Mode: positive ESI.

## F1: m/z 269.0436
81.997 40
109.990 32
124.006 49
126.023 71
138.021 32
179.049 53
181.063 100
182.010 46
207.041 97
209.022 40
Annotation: Tentative composition C15H9O5+. This scan alone may not settle the call. Some main peaks are unassigned, so the spectrum may be mixed. Eluted at 3806 s.

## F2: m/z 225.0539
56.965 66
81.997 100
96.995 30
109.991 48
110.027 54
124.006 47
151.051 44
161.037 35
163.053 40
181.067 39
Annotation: Likely calcium adduct ion: CaC8H13N2O3+. Eluted at 3808 s.

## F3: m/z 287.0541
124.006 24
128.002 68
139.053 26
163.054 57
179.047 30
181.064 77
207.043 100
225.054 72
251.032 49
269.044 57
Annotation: Tentative composition C15H11O6+. This scan alone may not settle the call. Eluted at 3812 s.
Peak formulas, by exact mass: 269.044 C15H9O5+ (H2O lost); 225.054 C14H9O3+ (CH2O3 lost); 181.064 C13H9O+; 163.054 C13H7+; 139.053 C11H7+

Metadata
Organism: Homo sapiens
Acquired on: 6545 Q-TOF LC/MS
Dose: 10 uL injection
Study: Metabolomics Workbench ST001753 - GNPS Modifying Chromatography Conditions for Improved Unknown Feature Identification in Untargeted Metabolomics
